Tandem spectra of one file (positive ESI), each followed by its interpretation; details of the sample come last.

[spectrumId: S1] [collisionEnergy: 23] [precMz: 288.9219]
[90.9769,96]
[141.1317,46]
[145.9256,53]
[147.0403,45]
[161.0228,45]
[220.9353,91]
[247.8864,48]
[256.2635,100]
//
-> Reads as inorganic or metal-containing ion. This scan alone may not settle the call. (p = 0.78). Elutes at 1660 s.

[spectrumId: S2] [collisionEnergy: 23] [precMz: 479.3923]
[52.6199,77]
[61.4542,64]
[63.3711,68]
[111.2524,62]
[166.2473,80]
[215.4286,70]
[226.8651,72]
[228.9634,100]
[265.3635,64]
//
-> Best ion formula, uncertain: C29H52NO4+. The selected precursor is its M+1 isotope peak. The spectrum may be mixed. Elutes at 1662 s.

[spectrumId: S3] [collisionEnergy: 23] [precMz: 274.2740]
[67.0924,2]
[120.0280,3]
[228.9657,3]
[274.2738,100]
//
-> Best ion formula, uncertain: C16H36NO2+. Elutes at 1661 s.

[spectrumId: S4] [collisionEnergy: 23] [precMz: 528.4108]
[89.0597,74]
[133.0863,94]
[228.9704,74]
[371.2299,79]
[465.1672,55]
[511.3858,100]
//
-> Best ion formula, uncertain: C26H58NO9+. Elutes at 1662 s.

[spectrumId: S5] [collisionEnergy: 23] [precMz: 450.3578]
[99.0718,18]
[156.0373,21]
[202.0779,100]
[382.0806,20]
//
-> Best ion formula, uncertain: C27H48NO4+. This scan alone may not settle the call. Elutes at 1664 s.

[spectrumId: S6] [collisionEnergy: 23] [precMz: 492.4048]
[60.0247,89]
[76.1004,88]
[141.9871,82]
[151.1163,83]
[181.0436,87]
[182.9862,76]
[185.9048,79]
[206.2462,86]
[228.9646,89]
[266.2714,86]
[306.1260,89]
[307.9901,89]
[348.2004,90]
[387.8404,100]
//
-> Best ion formula, uncertain: C30H54NO4+. This scan alone may not settle the call. Much of the strong signal is not assigned to this ion. Elutes at 1665 s.

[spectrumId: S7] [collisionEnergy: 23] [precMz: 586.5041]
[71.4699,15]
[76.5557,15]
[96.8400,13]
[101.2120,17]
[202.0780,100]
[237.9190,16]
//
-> Best ion formula, uncertain: C34H68NO6+. This scan alone may not settle the call. Elutes at 1665 s.

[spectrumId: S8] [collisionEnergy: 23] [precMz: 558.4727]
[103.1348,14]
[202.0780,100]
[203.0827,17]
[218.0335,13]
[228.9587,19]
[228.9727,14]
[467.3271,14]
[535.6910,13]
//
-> Best ion formula, uncertain: C32H64NO6+. This scan alone may not settle the call. Elutes at 1663 s.

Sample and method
Species: Homo sapiens
MS platform: Thermo Orbitrap Exploris 240
Run details: strain: HFF-hTERT fibroblasts; material: cultured fibroblast cells; time: 24 hours post infection; treatment: HCMV infection (TB40/E-GFP); sample source: Primary human fibroblast cells (HFF); chromatography: Reversed phase; Phenomenex Kinetex C18 (100 x 2.1mm,2.6um)
Title: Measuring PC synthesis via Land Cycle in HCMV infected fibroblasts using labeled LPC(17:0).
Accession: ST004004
